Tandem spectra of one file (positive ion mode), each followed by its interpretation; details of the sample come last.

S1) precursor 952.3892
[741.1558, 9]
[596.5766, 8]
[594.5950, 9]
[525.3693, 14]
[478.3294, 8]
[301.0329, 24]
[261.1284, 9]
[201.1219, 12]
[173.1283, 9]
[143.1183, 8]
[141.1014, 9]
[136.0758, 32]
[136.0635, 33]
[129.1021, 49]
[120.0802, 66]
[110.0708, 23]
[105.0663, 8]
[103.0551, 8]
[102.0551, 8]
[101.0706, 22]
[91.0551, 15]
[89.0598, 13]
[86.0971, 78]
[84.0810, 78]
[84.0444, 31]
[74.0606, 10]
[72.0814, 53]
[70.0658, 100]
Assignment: Fragments with one fitting formula: 143.1183 C7H15N2O+, 136.0758 C8H10NO+, 110.0708 C5H8N3+, 105.0663 C3H9N2O2+, 102.0551 C4H8NO2+, 101.0706 C4H9N2O+, 91.0551 C7H7+, 89.0598 C4H9O2+, 86.0971 C5H12N+, 84.0810 C5H10N+, 84.0444 C4H6NO+, 74.0606 C3H8NO+, 72.0814 C4H10N+, 70.0658 C4H8N+. Commonly read as 136.0758 (tyrosine immonium), 110.0708 (histidine immonium), 91.0551 (benzyl or tropylium), though other structures fit.

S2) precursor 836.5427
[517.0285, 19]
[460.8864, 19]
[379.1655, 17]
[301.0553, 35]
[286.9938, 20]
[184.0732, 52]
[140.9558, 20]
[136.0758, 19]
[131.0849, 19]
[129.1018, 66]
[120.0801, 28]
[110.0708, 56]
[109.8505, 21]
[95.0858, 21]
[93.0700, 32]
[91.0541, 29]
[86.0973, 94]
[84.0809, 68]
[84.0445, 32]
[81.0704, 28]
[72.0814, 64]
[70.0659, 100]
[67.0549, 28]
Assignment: Fragments with one fitting formula: 136.0758 C8H10NO+, 131.0849 C10H11+, 110.0708 C5H8N3+, 95.0858 C7H11+, 93.0700 C7H9+, 91.0541 C7H7+, 86.0973 C5H12N+, 84.0809 C5H10N+, 84.0445 C4H6NO+, 81.0704 C6H9+, 72.0814 C4H10N+, 70.0659 C4H8N+, 67.0549 C5H7+. Commonly read as 136.0758 (tyrosine immonium), 110.0708 (histidine immonium), 91.0541 (benzyl or tropylium), though other structures fit.

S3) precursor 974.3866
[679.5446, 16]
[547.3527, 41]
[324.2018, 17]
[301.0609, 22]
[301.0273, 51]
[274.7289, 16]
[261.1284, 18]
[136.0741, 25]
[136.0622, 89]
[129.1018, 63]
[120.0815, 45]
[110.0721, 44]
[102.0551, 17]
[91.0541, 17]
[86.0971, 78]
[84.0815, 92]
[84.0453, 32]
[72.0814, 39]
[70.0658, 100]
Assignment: Fragments with one fitting formula: 102.0551 C4H8NO2+, 91.0541 C7H7+, 86.0971 C5H12N+, 84.0815 C5H10N+, 72.0814 C4H10N+, 70.0658 C4H8N+. Commonly read as 91.0541 (benzyl or tropylium), 86.0971 (leucine or isoleucine immonium), 84.0815 (lysine or pipecolate immonium), though other structures fit.

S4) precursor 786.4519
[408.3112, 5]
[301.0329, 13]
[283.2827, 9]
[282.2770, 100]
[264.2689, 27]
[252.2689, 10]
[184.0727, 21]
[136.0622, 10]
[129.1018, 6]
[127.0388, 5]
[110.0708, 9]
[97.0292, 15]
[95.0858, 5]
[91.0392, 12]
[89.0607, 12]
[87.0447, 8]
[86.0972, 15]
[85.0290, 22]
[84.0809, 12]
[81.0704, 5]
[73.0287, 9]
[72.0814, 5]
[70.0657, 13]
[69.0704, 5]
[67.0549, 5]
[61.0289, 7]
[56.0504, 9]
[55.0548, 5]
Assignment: Fragments with one fitting formula: 110.0708 C5H8N3+, 97.0292 C5H5O2+, 91.0392 C3H7O3+, 87.0447 C4H7O2+, 86.0972 C5H12N+, 85.0290 C4H5O2+, 84.0809 C5H10N+, 81.0704 C6H9+, 73.0287 C3H5O2+, 70.0657 C4H8N+, 69.0704 C5H9+, 67.0549 C5H7+, 61.0289 C2H5O2+, 55.0548 C4H7+.

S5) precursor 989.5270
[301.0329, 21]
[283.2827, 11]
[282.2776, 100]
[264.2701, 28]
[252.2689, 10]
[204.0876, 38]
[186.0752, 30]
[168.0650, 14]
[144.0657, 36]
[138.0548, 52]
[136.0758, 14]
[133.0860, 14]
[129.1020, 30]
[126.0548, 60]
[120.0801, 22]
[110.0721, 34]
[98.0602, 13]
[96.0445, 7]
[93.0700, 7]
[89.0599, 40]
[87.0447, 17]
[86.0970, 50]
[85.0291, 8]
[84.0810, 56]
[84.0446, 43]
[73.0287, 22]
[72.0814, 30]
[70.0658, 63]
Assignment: Fragments with one fitting formula: 144.0657 C6H10NO3+, 136.0758 C8H10NO+, 133.0860 C6H13O3+, 98.0602 C5H8NO+, 96.0445 C5H6NO+, 93.0700 C7H9+, 89.0599 C4H9O2+, 87.0447 C4H7O2+, 86.0970 C5H12N+, 85.0291 C4H5O2+, 84.0810 C5H10N+, 84.0446 C4H6NO+, 73.0287 C3H5O2+, 72.0814 C4H10N+, 70.0658 C4H8N+. Commonly read as 89.0599 (polyethylene glycol unit), 86.0970 (leucine or isoleucine immonium), 84.0810 (lysine or pipecolate immonium), though other structures fit.

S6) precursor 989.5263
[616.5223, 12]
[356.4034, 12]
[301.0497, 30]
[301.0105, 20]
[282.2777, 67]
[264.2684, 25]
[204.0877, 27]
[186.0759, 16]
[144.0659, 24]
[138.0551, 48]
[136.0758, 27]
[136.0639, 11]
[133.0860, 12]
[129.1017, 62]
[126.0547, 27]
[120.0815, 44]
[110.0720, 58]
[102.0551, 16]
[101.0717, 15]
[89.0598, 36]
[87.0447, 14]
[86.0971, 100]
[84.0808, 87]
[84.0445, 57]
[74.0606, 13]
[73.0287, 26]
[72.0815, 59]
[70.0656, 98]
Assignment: Fragments with one fitting formula: 144.0659 C6H10NO3+, 138.0551 C7H8NO2+, 136.0758 C8H10NO+, 133.0860 C6H13O3+, 102.0551 C4H8NO2+, 101.0717 C4H9N2O+, 89.0598 C4H9O2+, 87.0447 C4H7O2+, 86.0971 C5H12N+, 84.0808 C5H10N+, 84.0445 C4H6NO+, 74.0606 C3H8NO+, 73.0287 C3H5O2+, 72.0815 C4H10N+, 70.0656 C4H8N+. Commonly read as 136.0758 (tyrosine immonium), 89.0598 (polyethylene glycol unit), 86.0971 (leucine or isoleucine immonium), though other structures fit.

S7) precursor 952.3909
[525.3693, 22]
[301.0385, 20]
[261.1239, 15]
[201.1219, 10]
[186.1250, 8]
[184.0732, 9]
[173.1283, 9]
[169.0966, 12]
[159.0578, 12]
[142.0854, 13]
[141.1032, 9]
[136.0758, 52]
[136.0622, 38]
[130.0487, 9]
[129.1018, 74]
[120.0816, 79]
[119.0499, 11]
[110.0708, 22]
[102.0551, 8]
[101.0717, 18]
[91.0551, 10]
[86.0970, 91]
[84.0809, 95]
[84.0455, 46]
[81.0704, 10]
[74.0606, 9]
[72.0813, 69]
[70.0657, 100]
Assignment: Fragments with one fitting formula: 136.0758 C8H10NO+, 110.0708 C5H8N3+, 102.0551 C4H8NO2+, 101.0717 C4H9N2O+, 91.0551 C7H7+, 86.0970 C5H12N+, 84.0809 C5H10N+, 81.0704 C6H9+, 74.0606 C3H8NO+, 72.0813 C4H10N+, 70.0657 C4H8N+. Commonly read as 136.0758 (tyrosine immonium), 110.0708 (histidine immonium), 84.0809 (lysine or pipecolate immonium), though other structures fit.

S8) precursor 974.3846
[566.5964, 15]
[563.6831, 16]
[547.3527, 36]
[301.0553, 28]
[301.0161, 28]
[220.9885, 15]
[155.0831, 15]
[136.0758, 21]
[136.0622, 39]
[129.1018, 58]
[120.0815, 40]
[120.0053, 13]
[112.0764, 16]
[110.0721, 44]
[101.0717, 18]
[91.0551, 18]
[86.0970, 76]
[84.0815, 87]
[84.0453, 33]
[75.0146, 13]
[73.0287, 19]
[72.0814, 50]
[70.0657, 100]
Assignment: Fragments with one fitting formula: 136.0758 C8H10NO+, 112.0764 C6H10NO+, 101.0717 C4H9N2O+, 91.0551 C7H7+, 86.0970 C5H12N+, 84.0815 C5H10N+, 73.0287 C3H5O2+, 72.0814 C4H10N+, 70.0657 C4H8N+. Commonly read as 136.0758 (tyrosine immonium), 91.0551 (benzyl or tropylium), 86.0970 (leucine or isoleucine immonium), though other structures fit.

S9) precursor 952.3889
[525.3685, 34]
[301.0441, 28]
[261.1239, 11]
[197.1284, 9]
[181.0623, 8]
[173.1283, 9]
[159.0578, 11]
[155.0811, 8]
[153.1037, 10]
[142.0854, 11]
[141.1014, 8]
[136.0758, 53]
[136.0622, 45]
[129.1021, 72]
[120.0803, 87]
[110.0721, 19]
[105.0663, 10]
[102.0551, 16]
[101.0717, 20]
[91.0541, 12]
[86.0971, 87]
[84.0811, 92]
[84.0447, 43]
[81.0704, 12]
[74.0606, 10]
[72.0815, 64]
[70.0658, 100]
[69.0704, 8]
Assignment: Fragments with one fitting formula: 136.0758 C8H10NO+, 105.0663 C3H9N2O2+, 102.0551 C4H8NO2+, 101.0717 C4H9N2O+, 91.0541 C7H7+, 86.0971 C5H12N+, 84.0811 C5H10N+, 84.0447 C4H6NO+, 81.0704 C6H9+, 74.0606 C3H8NO+, 72.0815 C4H10N+, 70.0658 C4H8N+, 69.0704 C5H9+. Commonly read as 136.0758 (tyrosine immonium), 86.0971 (leucine or isoleucine immonium), 84.0811 (lysine or pipecolate immonium), though other structures fit.

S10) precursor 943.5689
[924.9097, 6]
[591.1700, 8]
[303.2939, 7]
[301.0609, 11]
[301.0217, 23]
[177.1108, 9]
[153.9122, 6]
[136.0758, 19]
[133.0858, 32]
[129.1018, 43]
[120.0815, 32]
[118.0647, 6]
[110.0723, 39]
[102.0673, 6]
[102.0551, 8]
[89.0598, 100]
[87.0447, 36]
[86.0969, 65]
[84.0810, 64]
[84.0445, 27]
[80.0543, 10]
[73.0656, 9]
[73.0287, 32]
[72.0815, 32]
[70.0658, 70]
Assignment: Fragments with one fitting formula: 136.0758 C8H10NO+, 118.0647 C8H8N+, 102.0551 C4H8NO2+, 89.0598 C4H9O2+, 87.0447 C4H7O2+, 86.0969 C5H12N+, 84.0810 C5H10N+, 84.0445 C4H6NO+, 73.0656 C4H9O+, 73.0287 C3H5O2+, 72.0815 C4H10N+, 70.0658 C4H8N+. Commonly read as 136.0758 (tyrosine immonium), 89.0598 (polyethylene glycol unit), 86.0969 (leucine or isoleucine immonium), though other structures fit.

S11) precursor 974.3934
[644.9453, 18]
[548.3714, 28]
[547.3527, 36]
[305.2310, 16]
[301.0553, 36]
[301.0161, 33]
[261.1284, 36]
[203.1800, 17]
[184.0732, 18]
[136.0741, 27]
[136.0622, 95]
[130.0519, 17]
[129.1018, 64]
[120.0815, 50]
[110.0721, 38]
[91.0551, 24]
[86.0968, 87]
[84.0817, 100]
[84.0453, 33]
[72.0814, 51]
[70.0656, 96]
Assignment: Fragments with one fitting formula: 91.0551 C7H7+, 86.0968 C5H12N+, 72.0814 C4H10N+, 70.0656 C4H8N+. Commonly read as 91.0551 (benzyl or tropylium), 70.0656 (proline immonium), though other structures fit.

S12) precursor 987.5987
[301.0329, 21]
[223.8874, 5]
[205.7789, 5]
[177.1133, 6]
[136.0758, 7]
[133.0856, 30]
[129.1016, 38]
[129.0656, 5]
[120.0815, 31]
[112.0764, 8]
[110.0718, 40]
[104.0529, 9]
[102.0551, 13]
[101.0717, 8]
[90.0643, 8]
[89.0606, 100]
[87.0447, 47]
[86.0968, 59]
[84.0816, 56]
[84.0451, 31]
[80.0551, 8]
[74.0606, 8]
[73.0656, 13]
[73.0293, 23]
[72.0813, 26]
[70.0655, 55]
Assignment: Fragments with one fitting formula: 136.0758 C8H10NO+, 129.0656 C5H9N2O2+, 112.0764 C6H10NO+, 102.0551 C4H8NO2+, 101.0717 C4H9N2O+, 89.0606 C4H9O2+, 87.0447 C4H7O2+, 86.0968 C5H12N+, 84.0451 C4H6NO+, 74.0606 C3H8NO+, 73.0656 C4H9O+, 72.0813 C4H10N+, 70.0655 C4H8N+. Commonly read as 89.0606 (polyethylene glycol unit), 86.0968 (leucine or isoleucine immonium), 84.0451 (glutamate or glutamine fragment), though other structures fit.

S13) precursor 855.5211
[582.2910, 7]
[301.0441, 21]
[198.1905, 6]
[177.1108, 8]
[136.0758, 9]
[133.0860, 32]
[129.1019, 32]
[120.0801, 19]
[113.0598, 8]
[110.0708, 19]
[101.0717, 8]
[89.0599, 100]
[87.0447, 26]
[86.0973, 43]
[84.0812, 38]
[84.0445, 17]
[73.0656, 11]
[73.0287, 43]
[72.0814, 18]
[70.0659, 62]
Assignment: Fragments with one fitting formula: 136.0758 C8H10NO+, 133.0860 C6H13O3+, 113.0598 C6H9O2+, 110.0708 C5H8N3+, 101.0717 C4H9N2O+, 89.0599 C4H9O2+, 87.0447 C4H7O2+, 84.0812 C5H10N+, 84.0445 C4H6NO+, 73.0656 C4H9O+, 73.0287 C3H5O2+, 72.0814 C4H10N+, 70.0659 C4H8N+. Commonly read as 133.0860 (polyethylene glycol unit), 110.0708 (histidine immonium), 89.0599 (polyethylene glycol unit), though other structures fit.

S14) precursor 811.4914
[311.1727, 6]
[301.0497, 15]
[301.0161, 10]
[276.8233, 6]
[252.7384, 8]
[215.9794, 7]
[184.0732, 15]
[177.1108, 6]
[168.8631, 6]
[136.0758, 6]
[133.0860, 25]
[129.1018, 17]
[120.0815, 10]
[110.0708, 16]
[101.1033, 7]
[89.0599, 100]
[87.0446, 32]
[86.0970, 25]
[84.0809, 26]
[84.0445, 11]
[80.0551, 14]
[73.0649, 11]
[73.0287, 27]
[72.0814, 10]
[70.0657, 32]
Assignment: Fragments with one fitting formula: 136.0758 C8H10NO+, 133.0860 C6H13O3+, 110.0708 C5H8N3+, 89.0599 C4H9O2+, 87.0446 C4H7O2+, 86.0970 C5H12N+, 84.0809 C5H10N+, 84.0445 C4H6NO+, 73.0649 C4H9O+, 73.0287 C3H5O2+, 72.0814 C4H10N+, 70.0657 C4H8N+. Commonly read as 133.0860 (polyethylene glycol unit), 110.0708 (histidine immonium), 89.0599 (polyethylene glycol unit), though other structures fit.

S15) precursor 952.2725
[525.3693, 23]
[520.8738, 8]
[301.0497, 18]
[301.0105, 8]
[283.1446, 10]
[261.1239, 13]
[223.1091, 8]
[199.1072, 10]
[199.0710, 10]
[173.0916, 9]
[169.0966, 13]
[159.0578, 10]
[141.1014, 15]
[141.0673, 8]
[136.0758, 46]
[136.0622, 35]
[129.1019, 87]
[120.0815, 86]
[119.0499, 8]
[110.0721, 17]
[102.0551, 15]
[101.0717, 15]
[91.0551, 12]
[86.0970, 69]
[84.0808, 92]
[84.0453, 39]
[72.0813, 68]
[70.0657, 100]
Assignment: Fragments with one fitting formula: 173.0916 C7H13N2O3+, 136.0758 C8H10NO+, 102.0551 C4H8NO2+, 101.0717 C4H9N2O+, 91.0551 C7H7+, 86.0970 C5H12N+, 84.0808 C5H10N+, 72.0813 C4H10N+, 70.0657 C4H8N+. Commonly read as 136.0758 (tyrosine immonium), 86.0970 (leucine or isoleucine immonium), 84.0808 (lysine or pipecolate immonium), though other structures fit.

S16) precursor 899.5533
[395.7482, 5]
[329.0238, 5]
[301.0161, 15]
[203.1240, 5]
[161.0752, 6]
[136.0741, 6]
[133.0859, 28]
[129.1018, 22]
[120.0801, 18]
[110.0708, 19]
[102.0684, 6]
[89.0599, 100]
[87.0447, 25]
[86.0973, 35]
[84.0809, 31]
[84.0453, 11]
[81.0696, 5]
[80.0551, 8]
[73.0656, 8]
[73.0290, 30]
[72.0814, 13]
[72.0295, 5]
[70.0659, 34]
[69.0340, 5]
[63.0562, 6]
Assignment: Fragments with one fitting formula: 110.0708 C5H8N3+, 89.0599 C4H9O2+, 87.0447 C4H7O2+, 84.0809 C5H10N+, 73.0656 C4H9O+, 73.0290 C3H5O2+, 72.0814 C4H10N+, 70.0659 C4H8N+. Commonly read as 110.0708 (histidine immonium), 89.0599 (polyethylene glycol unit), 84.0809 (lysine or pipecolate immonium), though other structures fit.

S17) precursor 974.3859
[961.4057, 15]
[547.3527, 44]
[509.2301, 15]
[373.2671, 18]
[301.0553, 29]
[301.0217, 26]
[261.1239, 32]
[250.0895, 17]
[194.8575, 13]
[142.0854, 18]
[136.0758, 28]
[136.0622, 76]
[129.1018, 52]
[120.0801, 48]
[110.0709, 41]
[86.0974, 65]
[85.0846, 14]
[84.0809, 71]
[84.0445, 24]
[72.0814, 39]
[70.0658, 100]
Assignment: Fragments with one fitting formula: 136.0758 C8H10NO+, 110.0709 C5H8N3+, 84.0809 C5H10N+, 84.0445 C4H6NO+, 72.0814 C4H10N+, 70.0658 C4H8N+. Commonly read as 136.0758 (tyrosine immonium), 110.0709 (histidine immonium), 84.0809 (lysine or pipecolate immonium), though other structures fit.

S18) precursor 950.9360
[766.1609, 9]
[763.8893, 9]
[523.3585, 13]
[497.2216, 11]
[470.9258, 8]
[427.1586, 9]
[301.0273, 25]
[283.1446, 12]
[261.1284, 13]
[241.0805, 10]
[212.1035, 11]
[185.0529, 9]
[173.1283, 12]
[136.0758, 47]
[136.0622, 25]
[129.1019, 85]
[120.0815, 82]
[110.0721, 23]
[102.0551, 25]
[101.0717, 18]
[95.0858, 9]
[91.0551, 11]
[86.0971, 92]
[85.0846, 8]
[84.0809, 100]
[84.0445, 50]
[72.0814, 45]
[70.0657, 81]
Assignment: Fragments with one fitting formula: 136.0758 C8H10NO+, 102.0551 C4H8NO2+, 101.0717 C4H9N2O+, 95.0858 C7H11+, 91.0551 C7H7+, 86.0971 C5H12N+, 84.0809 C5H10N+, 84.0445 C4H6NO+, 72.0814 C4H10N+, 70.0657 C4H8N+. Commonly read as 136.0758 (tyrosine immonium), 86.0971 (leucine or isoleucine immonium), 84.0809 (lysine or pipecolate immonium), though other structures fit.

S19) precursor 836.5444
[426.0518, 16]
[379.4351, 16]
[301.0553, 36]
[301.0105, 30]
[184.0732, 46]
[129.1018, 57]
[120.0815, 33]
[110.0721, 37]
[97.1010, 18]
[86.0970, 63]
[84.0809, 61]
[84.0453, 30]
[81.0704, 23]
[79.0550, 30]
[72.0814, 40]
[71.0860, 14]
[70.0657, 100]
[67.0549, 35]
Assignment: Fragments with one fitting formula: 97.1010 C7H13+, 86.0970 C5H12N+, 84.0809 C5H10N+, 81.0704 C6H9+, 79.0550 C6H7+, 72.0814 C4H10N+, 71.0860 C5H11+, 70.0657 C4H8N+, 67.0549 C5H7+. Commonly read as 84.0809 (lysine or pipecolate immonium), 70.0657 (proline immonium), though other structures fit.

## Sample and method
Organism listed for the study: Rattus norvegicus
Mass spectrometer: Thermo Q Exactive HF-X Orbitrap
Method: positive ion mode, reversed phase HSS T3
This injection: chromatography: Reversed phase; ACQUITY UPLC HSS T3 (100 x 2.1mm,1.8um); material: Rat H9C2 cell line
Study: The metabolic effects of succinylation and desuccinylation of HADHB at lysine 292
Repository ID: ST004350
